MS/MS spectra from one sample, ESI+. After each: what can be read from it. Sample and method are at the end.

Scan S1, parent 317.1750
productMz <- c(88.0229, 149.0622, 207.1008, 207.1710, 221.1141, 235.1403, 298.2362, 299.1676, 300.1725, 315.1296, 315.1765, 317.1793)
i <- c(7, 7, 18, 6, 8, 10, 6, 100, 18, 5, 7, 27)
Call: Tentative composition C19H25O4+. This scan alone may not settle the call. Retention time: 4.7 min.

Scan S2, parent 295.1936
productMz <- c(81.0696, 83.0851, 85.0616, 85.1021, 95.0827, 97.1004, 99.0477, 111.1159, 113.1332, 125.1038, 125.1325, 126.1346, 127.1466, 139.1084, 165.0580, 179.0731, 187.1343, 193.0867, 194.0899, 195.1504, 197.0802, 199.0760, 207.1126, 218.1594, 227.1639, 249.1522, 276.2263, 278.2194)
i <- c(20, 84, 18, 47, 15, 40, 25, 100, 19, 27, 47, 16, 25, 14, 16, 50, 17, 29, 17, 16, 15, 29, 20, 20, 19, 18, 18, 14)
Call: Tentative composition C14H31O4S+. Retention time: 4.8 min.
Ranked candidates for C14H30O4S [M+H]+: sodium-tetradecyl-sulfate, CCCCC(CC)CCC(CC(C)C)OS(=O)(=O)O: 14%; 2-hydroxytetradecane-1-sulfonic acid, CCCCCCCCCCCCC(O)CS(=O)(=O)O: 10%; 8-hydroxytetradecane-2-sulfonic acid, CCCCCCC(O)CCCCCC(C)S(=O)(=O)O: 6%; 6-hydroxytetradecane-4-sulfonic acid, CCCCCCCCC(O)CC(CCC)S(=O)(=O)O: 4%; 8-hydroxytetradecane-5-sulfonic acid, CCCCCCC(O)CCC(CCCC)S(=O)(=O)O: 4%; something else: 62%
Assigned peaks: 81.0696 C6H9+; 83.0851 C6H11+; 85.1021 C6H13+; 97.1004 C7H13+ (loss of C7H18O4S); 111.1159 C8H15+ (loss of C6H16O4S); 113.1332 C8H17+ (loss of C6H14O4S); 125.1325 C9H17+ (loss of C5H14O4S); 165.0580 C6H13O3S+ (loss of C8H18O); 179.0731 C7H15O3S+ (loss of C7H16O); 187.1343 C10H19O3+ (loss of C4H12OS); 227.1639 C13H23O3+ (loss of CH8OS); 249.1522 C12H25O3S+ (loss of C2H6O)

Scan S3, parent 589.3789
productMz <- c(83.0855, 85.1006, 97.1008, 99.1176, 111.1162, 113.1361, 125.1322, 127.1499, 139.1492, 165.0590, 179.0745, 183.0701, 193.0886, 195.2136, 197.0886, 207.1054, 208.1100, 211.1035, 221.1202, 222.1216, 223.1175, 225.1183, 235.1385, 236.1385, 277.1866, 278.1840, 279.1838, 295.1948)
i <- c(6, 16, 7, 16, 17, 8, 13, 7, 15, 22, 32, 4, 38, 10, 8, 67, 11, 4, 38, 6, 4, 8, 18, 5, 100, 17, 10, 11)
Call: The ion is C28H61O8S2+. Retention time: 4.8 min.
Assigned peaks: 83.0855 C6H11+; 85.1006 C6H13+; 97.1008 C7H13+; 99.1176 C7H15+; 111.1162 C8H15+; 125.1322 C9H17+; 139.1492 C10H19+; 165.0590 C6H13O3S+; 179.0745 C7H15O3S+; 183.0701 C6H15O4S+; 193.0886 C8H17O3S+; 207.1054 C9H19O3S+; 221.1202 C10H21O3S+; 235.1385 C11H23O3S+; 279.1838 C14H31OS2+; 295.1948 C14H31O4S+

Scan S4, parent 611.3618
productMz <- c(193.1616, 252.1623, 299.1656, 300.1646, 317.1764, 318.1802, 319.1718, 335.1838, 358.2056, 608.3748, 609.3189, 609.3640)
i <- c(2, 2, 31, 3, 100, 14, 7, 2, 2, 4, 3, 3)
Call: Tentative composition C28H60NaO8S2+. Retention time: 4.8 min.

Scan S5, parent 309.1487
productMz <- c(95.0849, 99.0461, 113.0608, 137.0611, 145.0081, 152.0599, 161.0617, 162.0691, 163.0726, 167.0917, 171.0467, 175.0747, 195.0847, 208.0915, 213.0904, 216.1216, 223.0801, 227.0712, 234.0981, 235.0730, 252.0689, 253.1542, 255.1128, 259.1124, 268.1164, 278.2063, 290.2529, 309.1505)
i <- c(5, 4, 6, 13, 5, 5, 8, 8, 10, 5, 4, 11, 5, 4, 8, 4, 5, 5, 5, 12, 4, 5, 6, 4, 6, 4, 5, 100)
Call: Tentative composition C20H21O3+. Retention time: 4.8 min.

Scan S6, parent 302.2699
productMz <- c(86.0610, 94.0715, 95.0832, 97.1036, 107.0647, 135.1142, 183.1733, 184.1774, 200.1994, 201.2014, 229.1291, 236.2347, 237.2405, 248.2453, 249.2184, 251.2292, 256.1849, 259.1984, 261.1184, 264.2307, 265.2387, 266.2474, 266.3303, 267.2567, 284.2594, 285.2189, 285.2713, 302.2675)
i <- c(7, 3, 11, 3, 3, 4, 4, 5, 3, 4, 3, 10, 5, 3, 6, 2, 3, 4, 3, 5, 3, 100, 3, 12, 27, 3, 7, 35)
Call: C17H36NO3+; most likely C17H35NO3 as [M+H]+. No structure assigned. This scan alone may not settle the call. Retention time: 4.8 min.
Ranked candidates for C17H35NO3 [M+H]+: 2-dodecyl-5-(hydroxymethyl)pyrrolidine-3,4-diol, CCCCCCCCCCCCC1NC(CO)C(O)C1O: 9%; 2-(hydroxymethyl)-6-undecylpiperidine-3,4-diol, CCCCCCCCCCCC1CC(O)C(O)C(CO)N1: 9%; 5-dodecoxypiperidine-3,4-diol, CCCCCCCCCCCCOC1CNCC(O)C1O: 5%; something else: 77%
Assigned peaks: 86.0610 C4H8NO+; 266.2474 C17H32NO+ (loss of 2 H2O); 284.2594 C17H34NO2+ (loss of H2O); 302.2675 C17H36NO3+ precursor

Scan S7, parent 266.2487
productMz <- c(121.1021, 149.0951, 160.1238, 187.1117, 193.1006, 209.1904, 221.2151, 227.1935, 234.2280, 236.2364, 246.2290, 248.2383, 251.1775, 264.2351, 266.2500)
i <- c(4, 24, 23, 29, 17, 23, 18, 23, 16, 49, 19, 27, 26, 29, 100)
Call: Tentative composition C17H32NO+. This scan alone may not settle the call. Retention time: 4.8 min.

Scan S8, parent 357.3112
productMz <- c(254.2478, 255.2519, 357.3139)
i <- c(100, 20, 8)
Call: [M+H]+ of C20H40N2O3; a weak lead is carboxymethyl-dimethyl-[3-(tridecanoylamino)propyl]azanium, CCCCCCCCCCCCC(=O)NCCC[N+](C)(C)CC(=O)[O-] or something close to it. Retention time: 4.9 min.
Ranked candidates for C20H40N2O3 [M+H]+: carboxymethyl-dimethyl-[3-(tridecanoylamino)propyl]azanium, CCCCCCCCCCCCC(=O)NCCC[N+](C)(C)CC(=O)[O-]: 51%; something else: 49%
Assigned peaks: 254.2478 C16H32NO+ (loss of C4H9NO2); 357.3139 C20H41N2O3+ precursor

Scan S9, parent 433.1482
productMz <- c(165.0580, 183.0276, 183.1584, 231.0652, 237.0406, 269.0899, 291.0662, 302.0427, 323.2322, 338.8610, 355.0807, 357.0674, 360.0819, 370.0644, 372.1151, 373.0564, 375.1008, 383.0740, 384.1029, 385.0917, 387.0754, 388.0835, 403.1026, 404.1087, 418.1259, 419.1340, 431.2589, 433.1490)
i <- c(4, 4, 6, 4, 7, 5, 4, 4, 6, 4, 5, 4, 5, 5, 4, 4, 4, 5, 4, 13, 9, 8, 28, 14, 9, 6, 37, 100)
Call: C22H25O9+; most likely C22H24O9 as [M+H]+. No structure assigned. Retention time: 4.9 min.

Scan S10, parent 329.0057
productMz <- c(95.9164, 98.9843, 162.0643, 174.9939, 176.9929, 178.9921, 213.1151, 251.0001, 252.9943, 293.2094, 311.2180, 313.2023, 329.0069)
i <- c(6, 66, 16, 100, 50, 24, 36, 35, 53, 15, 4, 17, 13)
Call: Formula candidates: C9H12N2NaO6P2+ 0.09. Retention time: 4.9 min.

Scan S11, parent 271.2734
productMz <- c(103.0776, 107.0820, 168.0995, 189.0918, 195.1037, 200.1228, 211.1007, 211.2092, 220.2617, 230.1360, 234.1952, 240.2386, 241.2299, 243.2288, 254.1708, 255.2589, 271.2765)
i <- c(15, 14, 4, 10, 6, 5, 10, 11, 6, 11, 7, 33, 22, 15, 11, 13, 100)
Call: The ion is C16H35N2O+. This scan alone may not settle the call. Much of the strong signal is not assigned to this ion. Retention time: 4.9 min.

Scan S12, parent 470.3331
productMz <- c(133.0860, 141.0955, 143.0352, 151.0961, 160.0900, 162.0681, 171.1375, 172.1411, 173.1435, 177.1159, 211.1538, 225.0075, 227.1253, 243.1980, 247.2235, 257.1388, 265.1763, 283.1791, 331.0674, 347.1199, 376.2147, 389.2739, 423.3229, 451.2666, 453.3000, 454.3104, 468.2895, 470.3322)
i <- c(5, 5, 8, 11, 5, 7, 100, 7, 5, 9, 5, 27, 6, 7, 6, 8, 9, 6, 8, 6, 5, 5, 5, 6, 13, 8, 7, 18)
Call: C22H48NO9+; most likely C22H44O9 as [M+NH4]+. No structure assigned. This scan alone may not settle the call. Retention time: 5.0 min.
Ranked candidates for C22H44O9 [M+NH4]+: CCCCCCCC(=O)OCCOCCOCCOCCOCCOCCOCCO: 40%; CCCCC(CC)C(=O)OCCOCCOCCOCCOCCOCCOCCO: 20%; something else: 40%
Assigned peaks: 133.0860 C6H13O3+; 143.0352 C6H7O4+; 151.0961 C6H15O4+; 171.1375 C10H19O2+; 257.1388 C13H21O5+; 470.3322 C22H48NO9+ precursor

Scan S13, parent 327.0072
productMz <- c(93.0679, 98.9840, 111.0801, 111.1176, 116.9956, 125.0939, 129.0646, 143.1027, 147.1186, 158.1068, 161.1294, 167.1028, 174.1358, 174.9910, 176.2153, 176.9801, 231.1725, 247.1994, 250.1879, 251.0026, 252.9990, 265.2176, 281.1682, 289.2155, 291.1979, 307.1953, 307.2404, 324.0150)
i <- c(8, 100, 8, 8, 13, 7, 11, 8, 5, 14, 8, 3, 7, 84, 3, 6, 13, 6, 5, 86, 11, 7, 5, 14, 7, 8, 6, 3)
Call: The ion is C9H19Cl3O4P+. This scan alone may not settle the call. Retention time: 5.0 min.

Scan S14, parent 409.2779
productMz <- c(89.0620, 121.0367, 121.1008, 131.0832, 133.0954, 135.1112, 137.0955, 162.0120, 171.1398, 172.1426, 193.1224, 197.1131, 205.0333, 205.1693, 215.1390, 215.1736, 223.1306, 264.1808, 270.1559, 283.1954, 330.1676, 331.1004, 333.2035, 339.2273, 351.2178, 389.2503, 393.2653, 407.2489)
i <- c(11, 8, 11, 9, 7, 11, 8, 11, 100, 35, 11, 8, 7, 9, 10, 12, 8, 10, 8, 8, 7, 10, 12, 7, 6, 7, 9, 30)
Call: The ion is C20H41O8+. This scan alone may not settle the call. Much of the strong signal is not assigned to this ion. Retention time: 5.0 min.

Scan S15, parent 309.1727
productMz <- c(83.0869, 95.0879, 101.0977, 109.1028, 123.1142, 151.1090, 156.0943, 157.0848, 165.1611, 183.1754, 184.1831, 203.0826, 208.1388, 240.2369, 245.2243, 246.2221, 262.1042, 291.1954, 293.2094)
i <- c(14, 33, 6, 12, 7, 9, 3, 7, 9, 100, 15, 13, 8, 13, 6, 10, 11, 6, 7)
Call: C14H29O5S+; most likely C14H28O5S as [M+H]+. No structure assigned. This scan alone may not settle the call. Retention time: 5.0 min.
Ranked candidates for C14H28O5S [M+H]+: 2-dodecanoyloxyethanesulfonic acid, CCCCCCCCCCCC(=O)OCCS(=O)(=O)O: 26%; something else: 74%
Assigned peaks: 83.0869 C6H11+; 101.0977 C6H13O+; 183.1754 C12H23O+ (loss of C2H6O4S)

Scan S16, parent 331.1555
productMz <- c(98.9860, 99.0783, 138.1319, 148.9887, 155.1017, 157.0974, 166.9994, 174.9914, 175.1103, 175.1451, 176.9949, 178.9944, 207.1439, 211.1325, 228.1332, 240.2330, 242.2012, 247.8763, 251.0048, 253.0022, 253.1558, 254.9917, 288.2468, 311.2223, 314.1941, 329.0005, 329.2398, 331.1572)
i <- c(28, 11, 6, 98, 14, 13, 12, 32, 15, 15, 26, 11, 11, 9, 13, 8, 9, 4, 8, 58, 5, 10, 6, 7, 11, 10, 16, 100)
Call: Tentative composition C14H28NaO5S+. This scan alone may not settle the call. Retention time: 5.0 min.

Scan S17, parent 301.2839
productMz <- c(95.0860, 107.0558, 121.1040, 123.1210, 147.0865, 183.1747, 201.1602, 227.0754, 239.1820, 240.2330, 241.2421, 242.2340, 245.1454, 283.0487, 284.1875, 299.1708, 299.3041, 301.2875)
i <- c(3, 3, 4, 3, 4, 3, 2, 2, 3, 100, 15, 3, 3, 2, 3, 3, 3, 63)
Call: C17H37N2O2+; most likely C17H36N2O2 as [M+H]+. No structure assigned. This scan alone may not settle the call. Retention time: 5.0 min.
Ranked candidates: lauramidopropyl dimethylamine oxide, CCCCCCCCCCCC(=O)NCCC[N+](C)(C)[O-] as [M+H]+: 25%; N-[3-(2-hydroxyethylamino)propyl]dodecanamide, CCCCCCCCCCCC(=O)NCCCNCCO as [M+H]+: 8%; N-[3-(2-aminoethoxy)propyl]dodecanamide, CCCCCCCCCCCC(=O)NCCCOCCN as [M+H]+: 4%; N-[2-(2-hydroxyethylamino)ethyl]tridecanamide, CCCCCCCCCCCCC(=O)NCCNCCO as [M+H]+: 3%; 3-(dodecanoylamino)propyl-hydroxy-dimethylazanium, CCCCCCCCCCCC(=O)NCCC[N+](C)(C)O as [M]+: 3%; something else: 57%
Assigned peaks: 240.2330 C15H30NO+ (loss of C2H7NO); 301.2875 C17H37N2O2+ precursor

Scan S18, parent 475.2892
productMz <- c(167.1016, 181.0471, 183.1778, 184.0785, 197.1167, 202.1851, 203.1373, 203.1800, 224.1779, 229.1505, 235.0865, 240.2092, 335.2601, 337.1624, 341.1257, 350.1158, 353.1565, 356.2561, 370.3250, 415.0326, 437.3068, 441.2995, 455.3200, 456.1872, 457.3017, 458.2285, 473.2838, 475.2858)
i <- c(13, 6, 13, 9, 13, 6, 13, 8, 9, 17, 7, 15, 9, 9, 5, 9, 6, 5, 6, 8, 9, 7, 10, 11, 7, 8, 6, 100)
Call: Tentative composition C22H44NaO9+. Another ion of the same compound would help confirm this. Retention time: 5.0 min.

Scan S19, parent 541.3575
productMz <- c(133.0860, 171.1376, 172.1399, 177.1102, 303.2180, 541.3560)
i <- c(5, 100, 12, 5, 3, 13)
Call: Tentatively CCCCCCCC(=O)OCCOCCOCCOCCOCCOCCOCCOCCOCCO (C26H52O11, [M+H]+). Retention time: 5.0 min.
Ranked candidates for C26H52O11 [M+H]+: CCCCCCCC(=O)OCCOCCOCCOCCOCCOCCOCCOCCOCCO: 52%; CCCCC(CC)C(=O)OCCOCCOCCOCCOCCOCCOCCOCCOCCO: 14%; something else: 34%
Assigned peaks: 133.0860 C6H13O3+; 171.1376 C10H19O2+; 541.3560 C26H53O11+ precursor

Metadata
Source: Homo sapiens
MS platform: maXis
Preparation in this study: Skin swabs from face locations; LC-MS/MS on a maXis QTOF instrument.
Sample: treatment: Colgate facial cleanser; time: day 14, 0 hours after use; material: facial skin swab
Project: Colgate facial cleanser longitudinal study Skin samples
Tags: Facial cleanser, skin, temporal
